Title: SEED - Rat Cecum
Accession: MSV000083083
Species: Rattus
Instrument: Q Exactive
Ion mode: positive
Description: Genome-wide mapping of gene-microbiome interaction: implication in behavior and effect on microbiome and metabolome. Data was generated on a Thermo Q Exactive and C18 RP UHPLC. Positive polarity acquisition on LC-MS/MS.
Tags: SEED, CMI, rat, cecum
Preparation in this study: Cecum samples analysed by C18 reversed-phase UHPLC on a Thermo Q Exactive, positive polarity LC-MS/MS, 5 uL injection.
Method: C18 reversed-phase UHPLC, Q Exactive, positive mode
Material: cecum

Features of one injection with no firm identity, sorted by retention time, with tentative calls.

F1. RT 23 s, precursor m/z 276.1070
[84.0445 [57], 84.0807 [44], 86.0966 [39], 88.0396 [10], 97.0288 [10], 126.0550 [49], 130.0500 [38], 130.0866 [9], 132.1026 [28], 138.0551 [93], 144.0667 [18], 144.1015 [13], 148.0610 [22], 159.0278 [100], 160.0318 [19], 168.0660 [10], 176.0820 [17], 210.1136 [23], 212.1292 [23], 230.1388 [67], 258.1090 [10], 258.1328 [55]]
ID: [M+H-H2O]+ of C11H19NO8; best candidate, uncertain: N-Acetylmuramic Acid, CC(=O)NC1C(O)OC(CO)C(O)C1OC(C)C(=O)O. A better scan would help confirm this.
Assigned peaks: 84.0445 C4H6NO+ | 84.0807 C5H10N+ | 86.0966 C5H12N+ | 88.0396 C3H6NO2+ | 97.0288 C5H5O2+ | 126.0550 C6H8NO2+ | 130.0500 C5H8NO3+ | 130.0866 C6H12NO2+ | 132.1026 C6H14NO2+ | 138.0551 C7H8NO2+ | 144.1015 C7H14NO2+ | 148.0610 C5H10NO4+ | 159.0278 C6H7O5+ | 168.0660 C8H10NO3+
Candidates, with the chance of each: N-Acetylmuramic Acid, CC(=O)NC1C(O)OC(CO)C(O)C1OC(C)C(=O)O as [M+H-H2O]+ 0.60 | CC(O)=NC1C2OCC(O2)C(O)C1OC(C)C(=O)O as [M+H]+ 0.14 | other 0.26

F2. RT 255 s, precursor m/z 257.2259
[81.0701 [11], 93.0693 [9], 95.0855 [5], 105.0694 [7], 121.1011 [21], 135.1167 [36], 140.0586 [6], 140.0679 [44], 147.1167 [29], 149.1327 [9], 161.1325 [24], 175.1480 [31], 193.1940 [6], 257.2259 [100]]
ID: Low-mass fragments fit 161.1325 C12H17+, 149.1327 C11H17+, 147.1167 C11H15+, 135.1167 C10H15+, 121.1011 C9H13+, 105.0694 C8H9+, 95.0855 C7H11+, 93.0693 C7H9+, 81.0701 C6H9+. No formula scored well. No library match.

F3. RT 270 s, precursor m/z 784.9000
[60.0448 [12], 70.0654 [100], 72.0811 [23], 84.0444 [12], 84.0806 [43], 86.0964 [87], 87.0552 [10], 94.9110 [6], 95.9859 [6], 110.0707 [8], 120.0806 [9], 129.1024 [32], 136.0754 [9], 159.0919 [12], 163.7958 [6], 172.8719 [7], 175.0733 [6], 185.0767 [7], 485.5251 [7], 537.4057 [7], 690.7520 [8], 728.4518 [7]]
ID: Low-mass fragments fit 159.0919 C10H11N2+, 129.1024 C6H13N2O+, 120.0806 C8H10N+, 110.0707 C5H8N3+, 87.0552 C3H7N2O+, 86.0964 C5H12N+, 84.0806 C5H10N+, 84.0444 C4H6NO+, 72.0811 C4H10N+, 70.0654 C4H8N+, 60.0448 C2H6NO+. No formula scored well. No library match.

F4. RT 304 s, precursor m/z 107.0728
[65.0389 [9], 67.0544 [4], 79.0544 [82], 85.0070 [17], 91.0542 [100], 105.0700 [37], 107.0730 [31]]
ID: Low-mass fragments fit 91.0542 C7H7+, 79.0544 C6H7+, 65.0389 C5H5+. No formula scored well. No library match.

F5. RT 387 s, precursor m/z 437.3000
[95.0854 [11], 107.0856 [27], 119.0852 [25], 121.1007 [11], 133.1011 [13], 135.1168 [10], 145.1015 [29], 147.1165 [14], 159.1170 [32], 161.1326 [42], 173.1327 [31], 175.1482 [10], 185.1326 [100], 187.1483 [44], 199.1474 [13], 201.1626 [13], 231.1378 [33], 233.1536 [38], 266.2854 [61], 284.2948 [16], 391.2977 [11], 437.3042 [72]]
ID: Tentative composition C27H42NaO3+. Another ion of the same compound would help confirm this.
Assigned peaks: 95.0854 C7H11+ | 107.0856 C8H11+ | 119.0852 C9H11+ | 121.1007 C9H13+ | 133.1011 C10H13+ | 135.1168 C10H15+ | 145.1015 C11H13+ | 147.1165 C11H15+ | 159.1170 C12H15+ | 161.1326 C12H17+ | 173.1327 C13H17+ | 175.1482 C13H19+ | 185.1326 C14H17+ | 187.1483 C14H19+ | 199.1474 C15H19+ | 201.1626 C15H21+ | 231.1378 C15H19O2+ | 233.1536 C15H21O2+ | 391.2977 C26H40NaO+ (loss of CH2O2) | 437.3042 C27H42NaO3+ precursor
